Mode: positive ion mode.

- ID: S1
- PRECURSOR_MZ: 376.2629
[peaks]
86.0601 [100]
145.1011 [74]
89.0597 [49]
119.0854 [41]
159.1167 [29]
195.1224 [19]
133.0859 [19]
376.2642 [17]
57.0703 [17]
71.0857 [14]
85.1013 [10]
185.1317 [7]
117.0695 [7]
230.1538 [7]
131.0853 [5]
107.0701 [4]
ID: By mass alone: 159.1167 C12H15+, 145.1011 C11H13+, 133.0859 C6H13O3+, 131.0853 C10H11+, 119.0854 C9H11+, 117.0695 C9H9+, 89.0597 C4H9O2+, 86.0601 C4H8NO+, 85.1013 C6H13+, 71.0857 C5H11+, 57.0703 C4H9+. Often a marker: 133.0859 (polyethylene glycol unit), 89.0597 (polyethylene glycol unit); isomers are possible. tR 445 s.

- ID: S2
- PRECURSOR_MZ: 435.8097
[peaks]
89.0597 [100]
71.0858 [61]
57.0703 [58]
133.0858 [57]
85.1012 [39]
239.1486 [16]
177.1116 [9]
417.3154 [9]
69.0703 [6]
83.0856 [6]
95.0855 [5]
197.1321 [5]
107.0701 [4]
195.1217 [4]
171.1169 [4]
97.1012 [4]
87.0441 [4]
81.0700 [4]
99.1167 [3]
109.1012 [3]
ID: By mass alone: 133.0858 C6H13O3+, 95.0855 C7H11+, 89.0597 C4H9O2+, 85.1012 C6H13+, 83.0856 C6H11+, 71.0858 C5H11+, 69.0703 C5H9+, 57.0703 C4H9+. Often a marker: 133.0858 (polyethylene glycol unit), 89.0597 (polyethylene glycol unit); isomers are possible. tR 449 s.

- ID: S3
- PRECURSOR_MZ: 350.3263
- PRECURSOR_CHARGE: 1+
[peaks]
89.0597 [100]
151.0965 [96] C6H15O4+ loss of C13H29N
57.0703 [27] C4H9+
71.0858 [25] C5H11+
85.1011 [21] C6H13+
133.0859 [18]
107.0701 [10] C4H11O3+
333.3017 [5]
184.9743 [4]
189.7882 [4]
292.7419 [4]
81.0701 [3]
ID: [M+NH4]+ of C19H40O4; a weak lead is 2-[2-(2-tridecoxyethoxy)ethoxy]ethanol, CCCCCCCCCCCCCOCCOCCOCCO or something close to it. Likely class: Organooxygen compounds. Confidence 0.58. tR 450 s.
Chance of each structure for C19H40O4 [M+NH4]+: 2-[2-(2-tridecoxyethoxy)ethoxy]ethanol, CCCCCCCCCCCCCOCCOCCOCCO (0.58); 2-[2-[2-(11-methyldodecoxy)ethoxy]ethoxy]ethanol, CC(C)CCCCCCCCCCOCCOCCOCCO (0.07); none of these (0.35)

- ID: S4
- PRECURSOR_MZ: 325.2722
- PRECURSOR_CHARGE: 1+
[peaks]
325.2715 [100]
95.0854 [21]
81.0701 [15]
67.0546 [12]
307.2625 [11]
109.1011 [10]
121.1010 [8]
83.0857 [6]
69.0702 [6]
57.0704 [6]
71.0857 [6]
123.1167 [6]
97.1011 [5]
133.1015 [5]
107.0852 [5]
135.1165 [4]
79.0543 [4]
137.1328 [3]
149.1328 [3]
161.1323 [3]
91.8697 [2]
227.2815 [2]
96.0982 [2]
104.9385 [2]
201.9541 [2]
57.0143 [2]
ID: Precursor loses H2O to 307.2625. By mass alone: 149.1328 C11H17+, 137.1328 C10H17+, 135.1165 C10H15+, 123.1167 C9H15+, 121.1010 C9H13+, 109.1011 C8H13+, 107.0852 C8H11+, 97.1011 C7H13+, 95.0854 C7H11+, 83.0857 C6H11+, 81.0701 C6H9+, 79.0543 C6H7+, 71.0857 C5H11+, 69.0702 C5H9+, 67.0546 C5H7+, 57.0704 C4H9+. tR 450 s.

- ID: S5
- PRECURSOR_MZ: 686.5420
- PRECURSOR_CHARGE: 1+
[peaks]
89.0597 [100] C4H9O2+
133.0858 [61] C6H13O3+
57.0703 [49] C4H9+
71.0858 [48] C5H11+
85.1012 [34] C6H13+
177.1119 [18] C8H17O4+
87.0441 [12] C4H7O2+
83.0856 [8] C6H11+
73.0650 [7] C4H9O+
99.1172 [6] C7H15+
117.0906 [6] C6H13O2+
221.1382 [6] C10H21O5+
69.0702 [5] C5H9+
97.1010 [4] C7H13+
103.0384 [4] C4H7O3+
117.0551 [3]
ID: [M+NH4]+ of C35H72O11; a weak lead is CCCCCCCCCCCCCCCOCCOCCOCCOCCOCCOCCOCCOCCOCCOCCO or something close to it. Confidence 0.53. tR 452 s.
Chance of each structure for C35H72O11 [M+NH4]+: CCCCCCCCCCCCCCCOCCOCCOCCOCCOCCOCCOCCOCCOCCOCCO (0.32); none of these (0.68)

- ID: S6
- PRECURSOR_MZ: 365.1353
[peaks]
365.1360 [100] precursor
89.0596 [11]
71.0858 [11] C5H11+
57.0703 [10] C4H9+
151.0966 [9] C6H15O4+
85.1012 [8] C6H13+
109.1017 [6] C8H13+
81.0703 [4] C6H9+
201.9610 [4]
107.0856 [4] C8H11+
152.0998 [3]
97.1013 [3] C7H13+
149.9040 [3]
298.2580 [3]
68.9528 [3]
ID: Tentative composition C20H22NaO5+. Confidence 0.66. tR 448 s.

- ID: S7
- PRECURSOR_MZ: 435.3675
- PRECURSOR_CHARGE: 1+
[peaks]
89.0597 [100]
71.0858 [69] C5H11+
57.0703 [61] C4H9+
133.0858 [54]
85.1012 [46] C6H13+
239.1490 [15] C10H23O6+ loss of C14H28
177.1121 [9]
103.0389 [7] C4H7O3+
83.0855 [5] C6H11+
69.0701 [5] C5H9+
151.0966 [4] C6H15O4+
99.1168 [4] C7H15+
195.1225 [4]
87.0441 [3]
97.1012 [3]
ID: [M+H]+ of C24H50O6; a weak lead is CCCCCCCCCCCCCCOCCOCCOCCOCCOCCO or something close to it. Likely class: Organooxygen compounds. Confidence 0.54. tR 443 s.
Chance of each structure for C24H50O6 [M+H]+: CCCCCCCCCCCCCCOCCOCCOCCOCCOCCO (0.54); none of these (0.46)

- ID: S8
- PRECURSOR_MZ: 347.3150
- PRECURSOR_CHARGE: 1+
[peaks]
71.0858 [100] C5H11+
57.0703 [93] C4H9+
89.0597 [86]
85.1012 [64] C6H13+
151.0964 [39] C6H15O4+ loss of C14H28
133.0857 [17]
107.0701 [8] C4H11O3+
99.1167 [5] C7H15+
103.0389 [4] C4H7O3+
83.0856 [4]
95.0851 [4]
ID: Likely 2-[2-(2-tetradecoxyethoxy)ethoxy]ethanol, CCCCCCCCCCCCCCOCCOCCOCCO or a close isomer (C20H42O4, [M+H]+). Confidence 0.70. tR 446 s.
Chance of each structure for C20H42O4 [M+H]+: 2-[2-(2-tetradecoxyethoxy)ethoxy]ethanol, CCCCCCCCCCCCCCOCCOCCOCCO (0.70); none of these (0.30)

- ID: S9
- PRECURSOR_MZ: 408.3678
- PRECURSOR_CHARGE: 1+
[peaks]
89.0597 [100]
71.0858 [81] C5H11+
57.0703 [74] C4H9+
195.1225 [67] C8H19O5+
85.1012 [52] C6H13+
133.0858 [42]
391.3419 [36] C22H47O5+ loss of NH3
163.0963 [23] C7H15O4+
87.0439 [17] C4H7O2+
103.0388 [17] C4H7O3+
209.1018 [13]
59.0496 [11] C3H7O+
177.1113 [10]
107.0702 [9] C4H11O3+
191.0910 [7]
151.0963 [6] C6H15O4+
99.1168 [6] C7H15+
103.0753 [5] C5H11O2+
69.0701 [5] C5H9+
147.1012 [4] C7H15O3+
83.0856 [4] C6H11+
77.0599 [4]
ID: [M+NH4]+ of C22H46O5; a weak lead is 2-[2-[2-(2-tetradecoxyethoxy)ethoxy]ethoxy]ethanol, CCCCCCCCCCCCCCOCCOCCOCCOCCO or something close to it. Likely class: Organooxygen compounds. Confidence 0.52. tR 444 s.
Chance of each structure for C22H46O5 [M+NH4]+: 2-[2-[2-(2-tetradecoxyethoxy)ethoxy]ethoxy]ethanol, CCCCCCCCCCCCCCOCCOCCOCCOCCO (0.20); none of these (0.80)

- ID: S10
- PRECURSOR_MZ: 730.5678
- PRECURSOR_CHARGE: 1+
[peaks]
89.0597 [100] C4H9O2+
133.0858 [63] C6H13O3+
71.0858 [46] C5H11+
57.0703 [38] C4H9+
85.1012 [34] C6H13+
177.1119 [21] C8H17O4+
87.0440 [13] C4H7O2+
117.0908 [10] C6H13O2+
97.1011 [6] C7H13+
73.0650 [6] C4H9O+
221.1381 [5] C10H21O5+
131.0703 [5] C6H11O3+
525.3947 [4]
83.0853 [4] C6H11+
69.0703 [4] C5H9+
99.1166 [4]
171.0865 [4]
126.9274 [4]
241.9853 [3]
125.0604 [3]
ID: [M+NH4]+ of C37H76O12; a weak lead is CCCCCCCCCCCCCCCOCCOCCOCCOCCOCCOCCOCCOCCOCCOCCOCCO or something close to it. Likely class: Organooxygen compounds. Confidence 0.53. tR 452 s.
Chance of each structure for C37H76O12 [M+NH4]+: CCCCCCCCCCCCCCCOCCOCCOCCOCCOCCOCCOCCOCCOCCOCCOCCO (0.46); none of these (0.54)

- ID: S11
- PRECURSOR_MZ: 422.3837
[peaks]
89.0597 [100]
133.0858 [44]
57.0703 [27] C4H9+
71.0858 [26] C5H11+
90.0629 [19]
85.1012 [16] C6H13+
134.0891 [16]
239.1487 [9]
72.0891 [7]
240.1521 [6]
58.0737 [6]
195.1224 [6] C8H19O5+
177.1120 [5]
86.1045 [5]
107.0702 [4] C4H11O3+
151.0964 [4]
180.9895 [3]
ID: [M+NH4]+ of C23H48O5; a weak lead is 2-[2-[2-(2-pentadecoxyethoxy)ethoxy]ethoxy]ethanol, CCCCCCCCCCCCCCCOCCOCCOCCOCCO or something close to it. Likely class: Organooxygen compounds. Confidence 0.60. tR 447 s.
Chance of each structure for C23H48O5 [M+NH4]+: 2-[2-[2-(2-pentadecoxyethoxy)ethoxy]ethoxy]ethanol, CCCCCCCCCCCCCCCOCCOCCOCCOCCO (0.60); none of these (0.40)

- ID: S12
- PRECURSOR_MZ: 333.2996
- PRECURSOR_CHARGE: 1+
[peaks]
89.0597 [100]
57.0703 [39] C4H9+
71.0858 [34] C5H11+
151.0964 [27] C6H15O4+ loss of C13H26
85.1012 [22] C6H13+
133.0858 [15]
107.0702 [4] C4H11O3+
ID: [M+H]+ of C19H40O4; a weak lead is 2-[2-(2-tridecoxyethoxy)ethoxy]ethanol, CCCCCCCCCCCCCOCCOCCOCCO or something close to it. Confidence 0.65. tR 448 s.
Chance of each structure for C19H40O4 [M+H]+: 2-[2-(2-tridecoxyethoxy)ethoxy]ethanol, CCCCCCCCCCCCCOCCOCCOCCO (0.65); 2-[2-[2-(11-methyldodecoxy)ethoxy]ethoxy]ethanol, CC(C)CCCCCCCCCCOCCOCCOCCO (0.04); none of these (0.31)

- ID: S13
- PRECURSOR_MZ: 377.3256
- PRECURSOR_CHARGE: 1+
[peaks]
89.0597 [100]
133.0858 [41]
195.1224 [33] C8H19O5+ loss of C13H26
71.0858 [33] C5H11+
57.0703 [33] C4H9+
85.1012 [19] C6H13+
151.0964 [7] C6H15O4+
177.1120 [7]
107.0702 [6] C4H11O3+
ID: [M+H]+ of C21H44O5; a weak lead is 2-[2-[2-(2-tridecoxyethoxy)ethoxy]ethoxy]ethanol, CCCCCCCCCCCCCOCCOCCOCCOCCO or something close to it. Likely class: Organooxygen compounds. Confidence 0.58. tR 444 s.
Chance of each structure for C21H44O5 [M+H]+: 2-[2-[2-(2-tridecoxyethoxy)ethoxy]ethoxy]ethanol, CCCCCCCCCCCCCOCCOCCOCCOCCO (0.58); none of these (0.42)

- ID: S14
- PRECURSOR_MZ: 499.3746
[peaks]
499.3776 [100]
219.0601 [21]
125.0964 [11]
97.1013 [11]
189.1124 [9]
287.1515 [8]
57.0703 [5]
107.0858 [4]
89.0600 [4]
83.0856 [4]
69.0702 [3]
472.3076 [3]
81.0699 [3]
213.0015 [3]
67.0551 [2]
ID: By mass alone: 125.0964 C8H13O+, 107.0858 C8H11+, 97.1013 C7H13+, 89.0600 C4H9O2+, 83.0856 C6H11+, 81.0699 C6H9+, 69.0702 C5H9+, 57.0703 C4H9+. Often a marker: 89.0600 (polyethylene glycol unit); isomers are possible. tR 453 s.

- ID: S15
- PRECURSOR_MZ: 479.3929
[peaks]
89.0597 [100]
71.0858 [53] C5H11+
133.0858 [52]
57.0703 [51] C4H9+
85.1012 [37] C6H13+
177.1116 [10]
191.0100 [7]
97.1011 [5] C7H13+
283.1746 [5] C12H27O7+ loss of C14H28
83.0856 [5] C6H11+
99.1167 [5] C7H15+
69.0701 [5] C5H9+
163.0151 [5]
219.0048 [4]
103.0389 [4] C4H7O3+
73.0650 [4]
111.1166 [4]
107.0699 [3]
81.0697 [3]
117.0905 [3]
ID: [M+H]+ of C26H54O7; a weak lead is 3,6,9,12,15,18-Hexaoxadotriacontan-1-ol, CCCCCCCCCCCCCCOCCOCCOCCOCCOCCOCCO or something close to it. Likely class: Organooxygen compounds. Confidence 0.66. tR 445 s.
Chance of each structure for C26H54O7 [M+H]+: 3,6,9,12,15,18-Hexaoxadotriacontan-1-ol, CCCCCCCCCCCCCCOCCOCCOCCOCCOCCOCCO (0.66); none of these (0.34)

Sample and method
Source given for the study: environmental samples
Instrument: Q Exactive
Study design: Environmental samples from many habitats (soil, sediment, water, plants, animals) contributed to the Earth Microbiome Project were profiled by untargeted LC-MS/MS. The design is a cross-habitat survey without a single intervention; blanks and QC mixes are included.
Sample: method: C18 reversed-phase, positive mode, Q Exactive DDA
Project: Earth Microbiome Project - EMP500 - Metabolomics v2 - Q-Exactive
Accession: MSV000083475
